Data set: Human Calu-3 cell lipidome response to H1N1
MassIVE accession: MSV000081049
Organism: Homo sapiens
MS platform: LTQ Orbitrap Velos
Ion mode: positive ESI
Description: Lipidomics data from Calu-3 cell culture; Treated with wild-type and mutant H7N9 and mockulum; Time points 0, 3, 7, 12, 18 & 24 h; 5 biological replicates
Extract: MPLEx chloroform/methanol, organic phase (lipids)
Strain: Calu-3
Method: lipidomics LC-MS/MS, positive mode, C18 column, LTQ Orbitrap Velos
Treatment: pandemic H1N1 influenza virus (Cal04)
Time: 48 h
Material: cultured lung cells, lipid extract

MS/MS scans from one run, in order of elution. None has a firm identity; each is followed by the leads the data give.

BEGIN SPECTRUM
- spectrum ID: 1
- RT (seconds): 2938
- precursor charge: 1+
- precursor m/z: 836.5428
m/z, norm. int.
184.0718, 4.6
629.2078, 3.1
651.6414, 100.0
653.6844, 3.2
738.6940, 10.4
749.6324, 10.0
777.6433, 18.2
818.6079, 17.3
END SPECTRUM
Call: Best ion formula, uncertain: C46H79NO10P+. A better scan would help confirm this. Some main peaks are unassigned, so the spectrum may be mixed.

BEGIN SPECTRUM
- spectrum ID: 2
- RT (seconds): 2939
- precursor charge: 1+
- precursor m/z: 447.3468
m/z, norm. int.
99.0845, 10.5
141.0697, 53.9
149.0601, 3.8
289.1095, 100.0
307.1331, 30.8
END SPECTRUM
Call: Best ion formula, uncertain: C28H47O4+. Some main peaks are unassigned, so the spectrum may be mixed.

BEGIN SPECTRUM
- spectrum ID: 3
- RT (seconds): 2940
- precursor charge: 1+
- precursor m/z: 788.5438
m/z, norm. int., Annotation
184.0019, 35.6, 
185.0645, 3.0, 
603.5691, 100.0, C40H75O3+
647.5652, 5.8, 
690.5803, 26.3, 
729.4891, 4.3, 
745.2900, 4.4, 
770.7405, 10.2, 
END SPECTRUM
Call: Best ion formula, uncertain: C42H79NO10P+. Confidence 0.83.

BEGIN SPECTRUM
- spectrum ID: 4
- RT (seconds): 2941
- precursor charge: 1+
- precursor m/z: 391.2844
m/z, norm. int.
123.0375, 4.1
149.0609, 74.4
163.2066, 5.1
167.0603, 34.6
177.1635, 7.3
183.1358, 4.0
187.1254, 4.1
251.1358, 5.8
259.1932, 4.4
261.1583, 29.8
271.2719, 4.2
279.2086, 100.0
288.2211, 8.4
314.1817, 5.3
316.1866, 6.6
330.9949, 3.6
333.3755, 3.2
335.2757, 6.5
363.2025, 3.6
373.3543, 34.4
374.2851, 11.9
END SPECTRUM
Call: Best ion formula, uncertain: C24H39O4+. A better scan would help confirm this.

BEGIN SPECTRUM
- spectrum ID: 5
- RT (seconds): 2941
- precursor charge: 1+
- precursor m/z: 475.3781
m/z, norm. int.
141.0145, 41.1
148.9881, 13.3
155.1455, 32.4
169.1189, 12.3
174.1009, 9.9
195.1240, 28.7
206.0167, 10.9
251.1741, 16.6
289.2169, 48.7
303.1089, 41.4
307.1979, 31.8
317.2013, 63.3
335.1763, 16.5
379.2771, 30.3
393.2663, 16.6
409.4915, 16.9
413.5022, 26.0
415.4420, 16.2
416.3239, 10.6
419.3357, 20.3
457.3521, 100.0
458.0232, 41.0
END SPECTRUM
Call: Best ion formula, uncertain: C30H51O4+. A better scan would help confirm this.

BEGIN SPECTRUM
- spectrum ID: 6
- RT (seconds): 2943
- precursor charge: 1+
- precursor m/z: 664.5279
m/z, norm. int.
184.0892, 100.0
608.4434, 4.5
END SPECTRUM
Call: Ranked ion formulas (unconfirmed): C43H70NO4+ (56% of fragment height).

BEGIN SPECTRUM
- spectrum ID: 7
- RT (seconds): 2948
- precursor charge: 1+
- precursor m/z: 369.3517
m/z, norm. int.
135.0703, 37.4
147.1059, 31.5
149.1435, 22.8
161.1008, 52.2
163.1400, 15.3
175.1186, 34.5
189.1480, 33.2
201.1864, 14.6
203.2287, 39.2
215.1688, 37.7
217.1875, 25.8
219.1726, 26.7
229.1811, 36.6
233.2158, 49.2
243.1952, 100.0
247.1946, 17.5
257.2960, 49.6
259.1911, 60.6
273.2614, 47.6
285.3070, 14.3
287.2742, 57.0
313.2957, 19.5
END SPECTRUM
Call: Composition C27H45+; not identified further. A better scan would help confirm this. Some main peaks are unassigned, so the spectrum may be mixed.

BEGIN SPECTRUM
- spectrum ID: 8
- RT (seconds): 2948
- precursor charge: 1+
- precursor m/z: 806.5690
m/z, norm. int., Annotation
183.9797, 100.0, 
221.9301, 5.8, 
370.1915, 5.3, 
588.4050, 6.9, C31H59NO7P+
623.5008, 10.3, 
705.4771, 5.6, 
719.4800, 7.1, 
746.6262, 5.4, 
747.5734, 49.6, 
763.7170, 3.6, 
788.6307, 7.6, 
806.5740, 30.7, precursor
END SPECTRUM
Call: Best ion formula, uncertain: C46H81NO8P+. A better scan would help confirm this. Confidence 0.70.
